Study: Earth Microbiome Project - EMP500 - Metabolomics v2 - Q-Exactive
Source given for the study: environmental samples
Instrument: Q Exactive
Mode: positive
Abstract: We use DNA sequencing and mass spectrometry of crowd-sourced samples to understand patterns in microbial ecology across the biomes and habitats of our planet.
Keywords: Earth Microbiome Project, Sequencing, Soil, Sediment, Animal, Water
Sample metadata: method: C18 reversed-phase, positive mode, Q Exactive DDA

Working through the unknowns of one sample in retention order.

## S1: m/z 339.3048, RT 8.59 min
67.055,9[C5H7+]  69.070,11[C5H9+]  69.999,7  81.070,26[C6H9+]  83.085,8[C6H11+]  92.888,6
95.085,20[C7H11+]  97.101,8[C7H13+]  105.069,8[C8H9+]  107.085,12[C8H11+]  109.101,13[C8H13+]  119.086,13[C9H11+]
121.101,10  123.117,12  133.101,10[C10H13+]  135.117,10  137.133,7[C10H17+]  145.102,9[C11H13+]
147.117,12[C11H15+]  149.132,8  159.117,16[C12H15+]  161.133,11[C12H17+]  173.132,10[C13H17+]  201.164,12[C15H21+]
203.178,8  215.179,16[C16H23+]  229.194,9[C17H25+]  257.227,7[C19H29+ (C6H10 lost)]  283.240,10  339.304,100[C25H39+ precursor]
What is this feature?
Ion formula probably C25H39+. (p = 0.58).
Possible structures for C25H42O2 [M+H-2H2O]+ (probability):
  CC(=CCCC(C)C1CCC2(C)CC3(O)C(C)CCC3C(C)=CCC12)CO 11%
  CC(=CCCC(C)C1(O)CCC(C)=CCC=C(C)CCC=C(C)CC1)CO 4%
  something else 85%

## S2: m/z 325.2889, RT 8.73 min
55.055,8[C4H7+]  57.034,6  57.070,9[C4H9+]  67.054,9[C5H7+]  69.070,24[C5H9+]  81.070,18[C6H9+]
83.086,16[C6H11+]  95.086,17[C7H11+]  107.086,12[C8H11+]  109.101,21[C8H13+]  110.127,8  111.117,7[C8H15+]
121.101,18  133.101,7[C10H13+]  145.101,14[C11H13+]  147.117,13[C11H15+]  157.102,8  159.116,15[C12H15+]
161.131,8[C12H17+]  171.117,9[C13H15+]  173.132,12[C13H17+]  175.148,11[C13H19+]  187.148,13[C14H19+]  199.148,25[C15H19+]
201.163,14[C15H21+]  213.164,19[C16H21+]  215.180,15[C16H23+]  229.194,7[C17H25+ (C7H12 lost)]  230.187,7  255.209,10
325.289,100[C24H37+ precursor]
Identity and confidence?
Ion formula probably C24H37+. (p = 0.86)

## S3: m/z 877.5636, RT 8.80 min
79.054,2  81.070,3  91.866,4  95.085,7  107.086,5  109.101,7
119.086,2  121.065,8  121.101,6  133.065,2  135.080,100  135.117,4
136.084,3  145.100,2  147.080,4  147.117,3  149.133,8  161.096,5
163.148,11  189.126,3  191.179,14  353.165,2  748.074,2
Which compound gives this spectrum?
Low-mass fragments fit 163.148 C12H19+, 135.080 C9H11O+, 121.065 C8H9O+, 109.101 C8H13+, 107.086 C8H11+, 95.085 C7H11+.

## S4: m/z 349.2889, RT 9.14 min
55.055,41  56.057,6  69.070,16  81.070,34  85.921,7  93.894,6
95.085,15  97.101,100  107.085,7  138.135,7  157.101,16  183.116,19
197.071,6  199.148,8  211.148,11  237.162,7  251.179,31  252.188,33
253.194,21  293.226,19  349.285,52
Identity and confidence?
Losses from the precursor: C4H8 to 293.226. Ranked ion formulas (unconfirmed): C26H37+ (69% of fragment height). Under C26H37+: assigned ions: 293.226 C22H29+, 251.179 C19H23+, 211.148 C16H19+, 199.148 C15H19+, 183.116 C14H15+, 157.101 C12H13+, 107.085 C8H11+, 97.101 C7H13+, 95.085 C7H11+, 81.070 C6H9+, 69.070 C5H9+, 55.055 C4H7+.

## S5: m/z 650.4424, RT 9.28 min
88.949,4  89.903,4  91.866,7  109.917,4  125.092,4  148.004,100
291.268,5[C20H35O+]  298.106,7  312.124,12[C13H23NNaO4S+]  330.134,13  471.493,6[C34H63+]
What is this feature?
Ion formula probably C35H65NNaO6S+. (p = 0.73)

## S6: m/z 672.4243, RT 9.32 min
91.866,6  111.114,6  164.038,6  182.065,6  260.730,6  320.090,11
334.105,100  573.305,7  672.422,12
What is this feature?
Ranked ion formulas (unconfirmed): C35H63NO9P+ (74% of fragment height).

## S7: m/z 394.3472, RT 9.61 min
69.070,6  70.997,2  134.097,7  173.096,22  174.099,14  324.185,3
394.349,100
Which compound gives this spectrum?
Ion formula probably C28H44N+. This ion alone may not settle the call.

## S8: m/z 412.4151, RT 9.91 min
58.066,24[C3H8N+]  76.076,100[C3H10NO+]  89.034,6  91.865,14  91.870,5  134.829,6
398.704,7  412.413,32[C26H54NO2+ precursor]
Identity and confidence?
Ion formula probably C26H54NO2+. (p = 0.84).
Possible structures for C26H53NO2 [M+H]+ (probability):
  N-(2-hydroxypropyl)tricosanamide, CCCCCCCCCCCCCCCCCCCCCCC(=O)NCC(C)O 25%
  N-(3-hydroxypropyl)tricosanamide, CCCCCCCCCCCCCCCCCCCCCCC(=O)NCCCO 16%
  something else 59%
